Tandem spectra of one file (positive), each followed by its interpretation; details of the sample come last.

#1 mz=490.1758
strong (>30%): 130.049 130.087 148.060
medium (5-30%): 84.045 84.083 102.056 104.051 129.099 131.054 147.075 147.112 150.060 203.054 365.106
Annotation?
Small ions: 147.112 C6H15N2O2+, 130.049 C5H8NO3+, 84.045 C4H6NO+. Observed at 21 s.

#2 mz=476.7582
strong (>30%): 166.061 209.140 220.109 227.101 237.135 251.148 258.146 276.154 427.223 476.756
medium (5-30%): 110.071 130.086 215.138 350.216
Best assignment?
Small ions: 130.086 C6H12NO2+, 110.071 C5H8N3+. Observed at 43 s.

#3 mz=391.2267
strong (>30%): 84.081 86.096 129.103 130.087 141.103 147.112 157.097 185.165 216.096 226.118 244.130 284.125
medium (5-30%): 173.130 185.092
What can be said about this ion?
Small ions: 147.112 C6H15N2O2+, 141.103 C7H13N2O+, 129.103 C6H13N2O+, 86.096 C5H12N+. Observed at 162 s.

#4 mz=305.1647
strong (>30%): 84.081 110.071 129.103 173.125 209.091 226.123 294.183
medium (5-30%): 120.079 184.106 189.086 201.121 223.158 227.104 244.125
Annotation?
Small ions: 129.103 C6H13N2O+, 110.071 C5H8N3+, 84.081 C5H10N+. Observed at 166 s.

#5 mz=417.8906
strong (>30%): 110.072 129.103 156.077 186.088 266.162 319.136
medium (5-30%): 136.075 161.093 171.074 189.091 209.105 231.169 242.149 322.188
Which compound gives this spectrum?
Small ions: 156.077 C6H10N3O2+. Observed at 167 s.

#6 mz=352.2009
strong (>30%): 86.099 106.066 [C7H8N+] 110.072 [C5H8N3+] 116.071 [C5H10NO2+] 129.102 [C6H13N2O+] 136.076 [C8H10NO+] 156.078 161.093 173.127 187.144 [C9H19N2O2+]
medium (5-30%): 160.044 174.055 [C10H8NO2+] 175.120 216.134
Identity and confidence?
Ion formula probably C21H26N3O2+. Observed at 169 s.

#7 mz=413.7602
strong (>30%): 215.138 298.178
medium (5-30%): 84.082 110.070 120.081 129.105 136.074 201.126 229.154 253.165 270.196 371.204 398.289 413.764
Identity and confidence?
Small ions: 120.081 C8H10N+. Observed at 169 s.

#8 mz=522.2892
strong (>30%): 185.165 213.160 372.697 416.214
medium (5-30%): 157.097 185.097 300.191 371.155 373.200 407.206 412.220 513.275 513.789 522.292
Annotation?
Small ions: 157.097 C7H13N2O2+. Observed at 170 s.

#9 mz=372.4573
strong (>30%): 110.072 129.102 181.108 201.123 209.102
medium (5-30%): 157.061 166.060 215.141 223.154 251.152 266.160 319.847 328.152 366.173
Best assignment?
Small ions: 129.102 C6H13N2O+. Observed at 172 s.

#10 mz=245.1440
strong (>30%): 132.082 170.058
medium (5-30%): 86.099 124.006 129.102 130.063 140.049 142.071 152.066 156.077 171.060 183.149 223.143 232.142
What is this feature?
No annotation. Observed at 173 s.

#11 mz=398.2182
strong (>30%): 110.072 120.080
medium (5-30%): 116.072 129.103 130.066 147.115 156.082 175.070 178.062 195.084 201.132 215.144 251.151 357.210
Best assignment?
Small ions: 120.080 C8H10N+. Observed at 175 s.

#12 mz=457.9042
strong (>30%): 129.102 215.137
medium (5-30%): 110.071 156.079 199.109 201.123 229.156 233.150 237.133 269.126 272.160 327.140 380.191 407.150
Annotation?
Small ions: 110.071 C5H8N3+. Observed at 175 s.

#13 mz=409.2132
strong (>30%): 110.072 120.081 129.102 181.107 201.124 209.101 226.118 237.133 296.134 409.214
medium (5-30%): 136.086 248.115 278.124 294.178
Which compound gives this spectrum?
Small ions: 136.086 C7H10N3+, 129.102 C6H13N2O+, 120.081 C8H10N+. Observed at 176 s.

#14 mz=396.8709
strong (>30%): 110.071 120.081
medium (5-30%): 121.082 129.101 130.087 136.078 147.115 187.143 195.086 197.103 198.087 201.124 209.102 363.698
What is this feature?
Small ions: 120.081 C8H10N+, 110.071 C5H8N3+. Observed at 176 s.

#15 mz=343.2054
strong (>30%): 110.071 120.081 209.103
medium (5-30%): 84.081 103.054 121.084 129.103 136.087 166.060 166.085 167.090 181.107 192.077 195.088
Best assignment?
Small ions: 120.081 C8H10N+, 103.054 C8H7+, 84.081 C5H10N+. Observed at 180 s.

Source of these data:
Species: Homo sapiens
Mass spectrometer: maXis
Run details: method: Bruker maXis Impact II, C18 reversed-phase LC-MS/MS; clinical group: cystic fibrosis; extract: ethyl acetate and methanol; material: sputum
Dataset: Longitudinal CF Sputum Samples
MassIVE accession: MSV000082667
